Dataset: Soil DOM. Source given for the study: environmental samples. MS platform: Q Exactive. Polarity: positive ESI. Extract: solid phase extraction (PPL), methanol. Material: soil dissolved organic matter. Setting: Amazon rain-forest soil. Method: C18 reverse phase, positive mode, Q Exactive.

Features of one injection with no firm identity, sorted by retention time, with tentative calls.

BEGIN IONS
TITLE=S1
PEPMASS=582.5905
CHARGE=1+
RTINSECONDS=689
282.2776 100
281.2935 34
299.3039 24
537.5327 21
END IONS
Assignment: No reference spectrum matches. No formula scored well.

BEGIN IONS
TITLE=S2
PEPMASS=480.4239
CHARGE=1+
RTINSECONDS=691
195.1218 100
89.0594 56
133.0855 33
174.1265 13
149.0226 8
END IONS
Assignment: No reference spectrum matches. No formula scored well. Small ions: 174.1265 C12H16N+, 133.0855 C6H13O3+, 89.0594 C4H9O2+. Often a marker: 133.0855 (polyethylene glycol unit), 89.0594 (polyethylene glycol unit); isomers are possible.

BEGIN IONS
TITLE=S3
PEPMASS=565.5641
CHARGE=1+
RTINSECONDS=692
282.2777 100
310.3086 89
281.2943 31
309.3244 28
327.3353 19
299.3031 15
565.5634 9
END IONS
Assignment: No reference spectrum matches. No formula scored well.

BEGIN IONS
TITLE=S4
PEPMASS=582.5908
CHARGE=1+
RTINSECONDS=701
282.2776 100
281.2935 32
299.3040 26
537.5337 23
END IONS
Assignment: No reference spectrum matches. No formula scored well.

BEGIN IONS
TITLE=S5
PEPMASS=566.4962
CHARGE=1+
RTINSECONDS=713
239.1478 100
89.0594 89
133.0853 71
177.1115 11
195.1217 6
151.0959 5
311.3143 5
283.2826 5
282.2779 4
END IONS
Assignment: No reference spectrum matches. No formula scored well. Small ions: 151.0959 C6H15O4+, 133.0853 C6H13O3+, 89.0594 C4H9O2+. Often a marker: 133.0853 (polyethylene glycol unit), 89.0594 (polyethylene glycol unit); isomers are possible.

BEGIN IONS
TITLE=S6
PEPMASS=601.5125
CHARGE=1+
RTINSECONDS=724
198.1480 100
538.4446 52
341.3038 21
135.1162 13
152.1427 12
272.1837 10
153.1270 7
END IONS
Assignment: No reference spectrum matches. No formula scored well. Small ions: 153.1270 C10H17O+, 152.1427 C10H18N+, 135.1162 C10H15+.

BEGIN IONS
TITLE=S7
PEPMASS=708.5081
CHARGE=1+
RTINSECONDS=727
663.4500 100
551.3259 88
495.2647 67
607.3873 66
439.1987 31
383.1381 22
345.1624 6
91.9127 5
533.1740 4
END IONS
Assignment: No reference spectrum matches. No formula scored well.

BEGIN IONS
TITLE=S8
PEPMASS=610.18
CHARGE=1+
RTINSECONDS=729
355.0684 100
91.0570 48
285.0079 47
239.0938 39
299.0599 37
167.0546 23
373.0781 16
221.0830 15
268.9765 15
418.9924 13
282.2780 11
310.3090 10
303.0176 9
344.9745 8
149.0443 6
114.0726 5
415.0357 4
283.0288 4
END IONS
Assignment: Likely siloxane background ion. Confidence 0.95.

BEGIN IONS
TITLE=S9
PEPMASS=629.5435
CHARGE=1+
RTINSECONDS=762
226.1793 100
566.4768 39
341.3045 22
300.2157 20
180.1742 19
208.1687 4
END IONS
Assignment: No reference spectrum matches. No formula scored well.

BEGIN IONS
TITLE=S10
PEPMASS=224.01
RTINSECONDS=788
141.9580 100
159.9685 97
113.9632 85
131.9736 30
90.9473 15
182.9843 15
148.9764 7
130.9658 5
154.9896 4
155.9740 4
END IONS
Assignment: Likely inorganic or metal-containing ion. Confidence 0.80.

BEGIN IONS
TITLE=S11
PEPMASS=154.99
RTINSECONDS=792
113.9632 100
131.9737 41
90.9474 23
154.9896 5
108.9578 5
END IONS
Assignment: Likely inorganic or metal-containing ion. Confidence 0.80.

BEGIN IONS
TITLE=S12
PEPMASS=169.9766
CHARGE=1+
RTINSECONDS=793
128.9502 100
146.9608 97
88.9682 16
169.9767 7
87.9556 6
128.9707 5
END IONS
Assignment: Likely inorganic or metal-containing ion. Confidence 0.80.

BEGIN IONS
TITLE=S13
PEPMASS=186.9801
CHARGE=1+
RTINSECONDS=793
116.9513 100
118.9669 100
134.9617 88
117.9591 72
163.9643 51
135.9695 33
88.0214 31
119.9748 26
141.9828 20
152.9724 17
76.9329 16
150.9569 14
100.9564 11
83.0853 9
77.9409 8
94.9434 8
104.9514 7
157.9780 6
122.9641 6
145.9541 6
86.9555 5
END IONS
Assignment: Likely inorganic or metal-containing ion. Confidence 0.80.

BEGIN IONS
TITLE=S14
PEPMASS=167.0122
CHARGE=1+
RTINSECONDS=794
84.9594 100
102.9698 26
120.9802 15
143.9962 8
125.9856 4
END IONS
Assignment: Likely inorganic or metal-containing ion. Confidence 0.80.

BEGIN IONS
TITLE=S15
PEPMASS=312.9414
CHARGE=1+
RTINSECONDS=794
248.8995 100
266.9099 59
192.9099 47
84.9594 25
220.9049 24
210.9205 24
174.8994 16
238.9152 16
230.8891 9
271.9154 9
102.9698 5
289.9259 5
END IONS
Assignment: Likely inorganic or metal-containing ion. Confidence 0.80.

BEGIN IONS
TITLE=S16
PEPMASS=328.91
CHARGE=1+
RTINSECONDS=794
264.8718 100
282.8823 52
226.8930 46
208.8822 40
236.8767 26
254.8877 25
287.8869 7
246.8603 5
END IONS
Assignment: Likely inorganic or metal-containing ion. Confidence 0.80.

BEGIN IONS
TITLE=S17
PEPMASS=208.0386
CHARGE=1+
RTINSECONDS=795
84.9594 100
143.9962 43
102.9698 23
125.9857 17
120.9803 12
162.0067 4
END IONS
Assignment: Probably not a sample metabolite as such: calcium adduct ion, CaC7H10N3O2+. Confidence 0.80.

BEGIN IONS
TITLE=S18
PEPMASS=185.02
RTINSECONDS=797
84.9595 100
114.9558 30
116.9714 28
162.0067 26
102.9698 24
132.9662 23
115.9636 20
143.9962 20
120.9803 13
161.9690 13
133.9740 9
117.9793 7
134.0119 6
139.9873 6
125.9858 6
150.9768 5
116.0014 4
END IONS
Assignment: Likely inorganic or metal-containing ion. Confidence 0.80.

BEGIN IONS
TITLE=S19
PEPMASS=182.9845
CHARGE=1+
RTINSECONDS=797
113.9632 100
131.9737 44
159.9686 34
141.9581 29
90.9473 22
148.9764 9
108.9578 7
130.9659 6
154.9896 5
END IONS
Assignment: Probably not a sample metabolite as such: iron adduct ion, FeC5H7N2O2+. Confidence 0.91.
